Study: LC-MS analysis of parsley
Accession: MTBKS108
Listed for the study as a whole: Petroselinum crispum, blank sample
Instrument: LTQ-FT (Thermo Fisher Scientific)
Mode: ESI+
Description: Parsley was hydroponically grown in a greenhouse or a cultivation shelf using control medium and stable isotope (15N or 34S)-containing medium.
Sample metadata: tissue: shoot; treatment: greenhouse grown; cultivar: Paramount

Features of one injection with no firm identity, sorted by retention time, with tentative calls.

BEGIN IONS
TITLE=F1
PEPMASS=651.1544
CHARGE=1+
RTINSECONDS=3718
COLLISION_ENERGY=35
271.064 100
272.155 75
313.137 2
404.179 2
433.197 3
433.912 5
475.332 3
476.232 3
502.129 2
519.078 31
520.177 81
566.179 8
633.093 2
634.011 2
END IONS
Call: Composition C29H31O17+; not identified further. A better scan would help confirm this.

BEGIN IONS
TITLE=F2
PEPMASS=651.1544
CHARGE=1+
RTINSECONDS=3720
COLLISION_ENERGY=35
271.086 94
272.125 100 C13H20O6+•
404.030 3
433.185 2
434.118 8
475.995 6
490.186 2
519.101 23
520.122 94 C24H24O13+•
565.346 4
566.212 9
608.181 3
633.582 3
634.320 3
END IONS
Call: Composition C29H31O17+; not identified further. A better scan would help confirm this. (p = 0.98)

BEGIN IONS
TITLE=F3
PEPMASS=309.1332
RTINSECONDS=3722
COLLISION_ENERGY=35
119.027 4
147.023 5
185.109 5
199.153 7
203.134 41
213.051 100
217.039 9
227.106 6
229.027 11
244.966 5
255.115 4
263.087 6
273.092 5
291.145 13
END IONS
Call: Composition C16H21O6+; not identified further. A better scan would help confirm this. Some main peaks are unassigned, so the spectrum may be mixed.

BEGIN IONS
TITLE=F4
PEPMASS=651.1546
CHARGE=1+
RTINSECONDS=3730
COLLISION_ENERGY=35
271.044 100 C11H11O8+
403.132 3
433.153 5
475.233 4
519.079 65 C23H19O14+ (C6H12O3 lost)
565.059 5
633.218 2
END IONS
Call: Composition C29H31O17+; not identified further. A better scan would help confirm this. (p = 0.95)

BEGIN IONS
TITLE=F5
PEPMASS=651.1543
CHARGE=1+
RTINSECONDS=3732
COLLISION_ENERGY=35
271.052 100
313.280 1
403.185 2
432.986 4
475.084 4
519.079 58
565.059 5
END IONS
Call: Composition C29H31O17+; not identified further. A better scan would help confirm this.

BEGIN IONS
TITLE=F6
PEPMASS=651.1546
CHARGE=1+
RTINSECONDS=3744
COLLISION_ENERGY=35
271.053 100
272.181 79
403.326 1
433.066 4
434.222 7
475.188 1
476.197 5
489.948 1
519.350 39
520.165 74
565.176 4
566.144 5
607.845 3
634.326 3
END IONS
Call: Composition C29H31O17+; not identified further. A better scan would help confirm this. Some main peaks are unassigned, so the spectrum may be mixed.

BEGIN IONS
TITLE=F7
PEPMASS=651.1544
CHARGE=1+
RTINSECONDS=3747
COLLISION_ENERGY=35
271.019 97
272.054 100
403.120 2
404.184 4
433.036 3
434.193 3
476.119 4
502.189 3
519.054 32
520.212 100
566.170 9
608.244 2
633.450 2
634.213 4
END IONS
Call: Composition C29H31O17+; not identified further. A better scan would help confirm this. Some main peaks are unassigned, so the spectrum may be mixed.

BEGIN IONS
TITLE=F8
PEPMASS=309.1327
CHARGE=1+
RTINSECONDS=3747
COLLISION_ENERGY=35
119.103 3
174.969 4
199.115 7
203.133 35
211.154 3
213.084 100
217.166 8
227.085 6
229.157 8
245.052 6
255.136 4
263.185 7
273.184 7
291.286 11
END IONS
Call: Composition C16H21O6+; not identified further. A better scan would help confirm this. Some main peaks are unassigned, so the spectrum may be mixed.

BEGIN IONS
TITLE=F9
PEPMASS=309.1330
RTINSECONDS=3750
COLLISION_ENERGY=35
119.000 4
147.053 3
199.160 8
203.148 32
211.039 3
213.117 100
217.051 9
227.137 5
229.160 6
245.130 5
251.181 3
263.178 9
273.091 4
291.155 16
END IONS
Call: Composition C16H21O6+; not identified further. A better scan would help confirm this. Some main peaks are unassigned, so the spectrum may be mixed.

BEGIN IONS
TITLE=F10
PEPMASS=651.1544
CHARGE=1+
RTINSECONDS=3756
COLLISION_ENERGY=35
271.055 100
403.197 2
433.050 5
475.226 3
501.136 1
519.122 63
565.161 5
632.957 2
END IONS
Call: Composition C29H31O17+; not identified further. A better scan would help confirm this. (p = 0.98)

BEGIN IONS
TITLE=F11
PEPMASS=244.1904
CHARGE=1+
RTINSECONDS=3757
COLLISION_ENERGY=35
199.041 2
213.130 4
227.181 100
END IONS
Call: Ion formula probably C13H26NO3+. A better scan would help confirm this. Some main peaks are unassigned, so the spectrum may be mixed.

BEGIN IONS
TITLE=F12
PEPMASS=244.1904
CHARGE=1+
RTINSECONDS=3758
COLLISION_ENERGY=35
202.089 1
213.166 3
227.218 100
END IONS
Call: Ion formula probably C13H26NO3+. A better scan would help confirm this. Some main peaks are unassigned, so the spectrum may be mixed.

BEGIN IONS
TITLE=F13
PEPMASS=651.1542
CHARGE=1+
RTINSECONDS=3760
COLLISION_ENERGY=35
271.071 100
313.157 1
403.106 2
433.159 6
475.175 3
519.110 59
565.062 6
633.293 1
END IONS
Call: Composition C29H31O17+; not identified further. A better scan would help confirm this. Some main peaks are unassigned, so the spectrum may be mixed.

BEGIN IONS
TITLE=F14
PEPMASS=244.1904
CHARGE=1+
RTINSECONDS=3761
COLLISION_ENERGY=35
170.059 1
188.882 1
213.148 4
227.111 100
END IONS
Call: Ion formula probably C13H26NO3+. A better scan would help confirm this. Some main peaks are unassigned, so the spectrum may be mixed.

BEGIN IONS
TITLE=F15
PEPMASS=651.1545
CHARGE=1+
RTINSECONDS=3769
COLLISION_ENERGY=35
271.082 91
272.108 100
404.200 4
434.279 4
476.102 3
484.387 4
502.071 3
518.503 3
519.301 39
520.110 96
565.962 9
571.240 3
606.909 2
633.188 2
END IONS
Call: Composition C29H31O17+; not identified further. A better scan would help confirm this.

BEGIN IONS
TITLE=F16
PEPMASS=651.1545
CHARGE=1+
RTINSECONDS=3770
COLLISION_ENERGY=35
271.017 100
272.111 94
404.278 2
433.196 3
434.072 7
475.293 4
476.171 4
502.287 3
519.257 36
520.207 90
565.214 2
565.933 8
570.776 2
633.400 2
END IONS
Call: Composition C29H31O17+; not identified further. A better scan would help confirm this. Some main peaks are unassigned, so the spectrum may be mixed.

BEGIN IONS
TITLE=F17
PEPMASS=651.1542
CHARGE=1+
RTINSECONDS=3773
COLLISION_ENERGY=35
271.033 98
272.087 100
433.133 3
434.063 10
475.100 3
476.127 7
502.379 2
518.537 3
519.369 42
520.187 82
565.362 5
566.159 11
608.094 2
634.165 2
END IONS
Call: Composition C29H31O17+; not identified further. A better scan would help confirm this. Some main peaks are unassigned, so the spectrum may be mixed.

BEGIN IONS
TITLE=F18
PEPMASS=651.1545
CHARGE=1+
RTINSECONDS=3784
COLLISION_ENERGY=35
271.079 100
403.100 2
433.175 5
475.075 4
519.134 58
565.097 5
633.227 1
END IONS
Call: Tentative formulas, best first: C23H32N4O16P+, score 0.10.

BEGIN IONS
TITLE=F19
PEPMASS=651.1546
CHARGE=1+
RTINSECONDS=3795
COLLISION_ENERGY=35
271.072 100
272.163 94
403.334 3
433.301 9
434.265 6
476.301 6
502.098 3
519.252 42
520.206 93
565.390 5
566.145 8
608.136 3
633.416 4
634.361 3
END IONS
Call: Composition C29H31O17+; not identified further. A better scan would help confirm this. Some main peaks are unassigned, so the spectrum may be mixed.

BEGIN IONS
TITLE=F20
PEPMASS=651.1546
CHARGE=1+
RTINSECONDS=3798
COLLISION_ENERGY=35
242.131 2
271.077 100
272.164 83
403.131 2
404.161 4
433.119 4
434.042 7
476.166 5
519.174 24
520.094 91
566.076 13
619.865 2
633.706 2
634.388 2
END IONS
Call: Composition C29H31O17+; not identified further. A better scan would help confirm this.

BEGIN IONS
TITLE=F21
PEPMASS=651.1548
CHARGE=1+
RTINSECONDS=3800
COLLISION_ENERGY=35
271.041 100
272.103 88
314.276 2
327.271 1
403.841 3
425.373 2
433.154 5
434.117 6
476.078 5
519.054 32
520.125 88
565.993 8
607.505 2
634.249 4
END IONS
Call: Composition C29H31O17+; not identified further. A better scan would help confirm this.

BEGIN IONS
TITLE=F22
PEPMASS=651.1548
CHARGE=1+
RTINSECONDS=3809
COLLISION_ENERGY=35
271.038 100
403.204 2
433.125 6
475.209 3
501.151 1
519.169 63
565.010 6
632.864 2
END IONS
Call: Composition C29H31O17+; not identified further. A better scan would help confirm this. (p = 0.98)

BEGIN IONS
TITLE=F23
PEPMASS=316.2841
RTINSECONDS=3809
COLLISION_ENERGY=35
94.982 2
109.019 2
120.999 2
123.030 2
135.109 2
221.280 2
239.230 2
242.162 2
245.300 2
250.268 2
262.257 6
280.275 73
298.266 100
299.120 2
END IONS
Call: Ion formula probably C18H38NO3+. A better scan would help confirm this. Some main peaks are unassigned, so the spectrum may be mixed.

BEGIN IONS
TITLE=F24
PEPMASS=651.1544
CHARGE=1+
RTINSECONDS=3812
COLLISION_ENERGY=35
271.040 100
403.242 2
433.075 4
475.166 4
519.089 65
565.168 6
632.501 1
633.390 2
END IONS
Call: Composition C29H31O17+; not identified further. A better scan would help confirm this. (p = 0.98)

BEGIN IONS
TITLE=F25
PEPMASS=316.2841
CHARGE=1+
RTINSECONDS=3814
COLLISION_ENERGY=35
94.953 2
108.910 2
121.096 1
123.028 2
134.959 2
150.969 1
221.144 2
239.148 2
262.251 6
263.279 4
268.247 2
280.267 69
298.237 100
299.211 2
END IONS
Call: Ion formula probably C18H38NO3+. Some main peaks are unassigned, so the spectrum may be mixed.

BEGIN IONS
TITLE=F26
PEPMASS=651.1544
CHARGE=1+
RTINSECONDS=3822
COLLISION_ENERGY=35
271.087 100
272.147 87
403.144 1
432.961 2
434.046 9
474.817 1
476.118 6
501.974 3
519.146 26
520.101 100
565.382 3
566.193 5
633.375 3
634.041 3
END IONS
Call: Composition C29H31O17+; not identified further. A better scan would help confirm this. Some main peaks are unassigned, so the spectrum may be mixed.

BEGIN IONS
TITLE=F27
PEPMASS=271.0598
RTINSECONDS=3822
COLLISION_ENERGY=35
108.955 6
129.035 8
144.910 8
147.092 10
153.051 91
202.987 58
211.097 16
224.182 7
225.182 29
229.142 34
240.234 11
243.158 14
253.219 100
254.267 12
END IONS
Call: Composition C15H11O5+; not identified further. A better scan would help confirm this. Some main peaks are unassigned, so the spectrum may be mixed.

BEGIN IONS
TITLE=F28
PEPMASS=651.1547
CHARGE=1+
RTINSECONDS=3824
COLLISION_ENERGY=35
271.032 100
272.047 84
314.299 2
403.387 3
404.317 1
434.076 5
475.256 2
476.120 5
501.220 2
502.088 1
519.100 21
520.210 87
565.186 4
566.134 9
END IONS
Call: Composition C29H31O17+; not identified further. A better scan would help confirm this.

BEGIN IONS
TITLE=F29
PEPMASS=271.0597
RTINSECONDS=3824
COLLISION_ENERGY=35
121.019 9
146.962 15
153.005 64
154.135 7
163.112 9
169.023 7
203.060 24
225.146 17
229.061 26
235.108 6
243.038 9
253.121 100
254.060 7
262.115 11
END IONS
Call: Composition C15H11O5+; not identified further. A better scan would help confirm this. Some main peaks are unassigned, so the spectrum may be mixed.
